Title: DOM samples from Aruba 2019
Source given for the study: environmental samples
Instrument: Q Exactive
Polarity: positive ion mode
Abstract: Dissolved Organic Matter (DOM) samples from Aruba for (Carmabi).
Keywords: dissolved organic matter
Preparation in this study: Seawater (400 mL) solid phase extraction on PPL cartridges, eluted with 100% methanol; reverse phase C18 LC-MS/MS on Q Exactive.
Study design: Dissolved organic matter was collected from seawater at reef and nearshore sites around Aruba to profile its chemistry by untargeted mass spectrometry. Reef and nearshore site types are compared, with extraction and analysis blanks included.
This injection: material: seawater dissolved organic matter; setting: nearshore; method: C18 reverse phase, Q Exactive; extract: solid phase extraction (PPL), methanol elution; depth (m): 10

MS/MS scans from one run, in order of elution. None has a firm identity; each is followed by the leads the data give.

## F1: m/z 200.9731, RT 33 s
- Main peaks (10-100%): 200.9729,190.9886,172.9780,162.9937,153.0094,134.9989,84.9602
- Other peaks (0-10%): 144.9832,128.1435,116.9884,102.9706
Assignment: Reads as calcium adduct ion (CaC8H3NO3+).

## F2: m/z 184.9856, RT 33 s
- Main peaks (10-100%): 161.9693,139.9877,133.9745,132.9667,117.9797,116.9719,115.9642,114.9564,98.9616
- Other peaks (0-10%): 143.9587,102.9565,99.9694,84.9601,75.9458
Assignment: Reads as inorganic or metal-containing ion.

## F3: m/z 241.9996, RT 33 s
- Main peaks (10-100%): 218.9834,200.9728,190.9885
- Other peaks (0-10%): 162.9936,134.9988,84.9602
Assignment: Reads as inorganic or metal-containing ion.

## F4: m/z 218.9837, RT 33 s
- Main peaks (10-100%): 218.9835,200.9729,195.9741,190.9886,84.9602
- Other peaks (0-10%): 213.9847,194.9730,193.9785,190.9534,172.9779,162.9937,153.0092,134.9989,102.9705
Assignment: Reads as inorganic or metal-containing ion.

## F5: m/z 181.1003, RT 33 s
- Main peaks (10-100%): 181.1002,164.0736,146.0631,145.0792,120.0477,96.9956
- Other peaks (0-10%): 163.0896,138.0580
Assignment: Neutral losses: NH3 to 164.0736, H2O + NH3 to 146.0631, 2 H2O to 145.0792. Ion C6H17N2O2S+, likely [M+H]+ of C6H16N2O2S; structure open.

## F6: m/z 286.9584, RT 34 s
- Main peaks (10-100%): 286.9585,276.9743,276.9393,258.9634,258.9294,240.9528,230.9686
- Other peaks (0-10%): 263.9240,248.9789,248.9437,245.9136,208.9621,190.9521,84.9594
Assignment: Reads as inorganic or metal-containing ion.

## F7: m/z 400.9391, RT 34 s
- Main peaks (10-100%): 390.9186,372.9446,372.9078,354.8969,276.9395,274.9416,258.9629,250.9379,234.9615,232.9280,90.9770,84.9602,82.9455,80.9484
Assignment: Reads as inorganic or metal-containing ion.

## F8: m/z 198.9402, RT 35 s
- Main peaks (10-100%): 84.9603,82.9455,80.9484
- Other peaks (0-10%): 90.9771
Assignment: Reads as inorganic or metal-containing ion.

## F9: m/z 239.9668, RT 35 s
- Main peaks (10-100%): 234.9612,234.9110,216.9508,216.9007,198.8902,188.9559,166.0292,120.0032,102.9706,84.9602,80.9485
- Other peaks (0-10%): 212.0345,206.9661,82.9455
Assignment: Reads as inorganic or metal-containing ion.

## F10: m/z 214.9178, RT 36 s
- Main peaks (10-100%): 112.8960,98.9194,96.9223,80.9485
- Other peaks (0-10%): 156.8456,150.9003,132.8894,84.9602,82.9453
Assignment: Reads as inorganic or metal-containing ion.

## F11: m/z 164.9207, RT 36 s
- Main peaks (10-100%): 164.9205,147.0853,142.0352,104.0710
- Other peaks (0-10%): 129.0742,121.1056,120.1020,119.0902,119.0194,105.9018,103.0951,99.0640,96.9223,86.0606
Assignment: No formula scored well. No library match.

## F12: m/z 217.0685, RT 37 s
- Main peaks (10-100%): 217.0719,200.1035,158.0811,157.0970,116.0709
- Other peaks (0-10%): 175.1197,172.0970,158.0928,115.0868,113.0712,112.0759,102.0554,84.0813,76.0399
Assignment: Reads as inorganic or metal-containing ion. This scan alone may not settle the call.

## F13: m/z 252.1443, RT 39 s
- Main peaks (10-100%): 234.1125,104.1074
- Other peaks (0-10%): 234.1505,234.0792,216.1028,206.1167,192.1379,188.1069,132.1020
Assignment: By mass alone: 132.1020 C6H14NO2+, 104.1074 C5H14NO+. No formula scored well. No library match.

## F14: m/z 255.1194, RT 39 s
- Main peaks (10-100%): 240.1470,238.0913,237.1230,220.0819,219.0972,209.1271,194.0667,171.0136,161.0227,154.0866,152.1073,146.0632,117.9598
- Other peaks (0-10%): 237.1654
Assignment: Neutral losses: H2O + NH3 to 220.0819. No formula scored well. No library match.

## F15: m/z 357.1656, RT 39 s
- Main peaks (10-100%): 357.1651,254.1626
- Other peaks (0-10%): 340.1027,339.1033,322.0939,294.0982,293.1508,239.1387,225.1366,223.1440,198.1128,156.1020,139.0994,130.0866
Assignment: Ranked ion formulas (unconfirmed): C16H25N2O7+, score 0.85. If right, neutral C16H24N2O7, [M+H]+. Under C16H25N2O7+: fragment formulas: 239.1387 C12H19N2O3+, 156.1020 C8H14NO2+, 130.0866 C6H12NO2+. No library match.
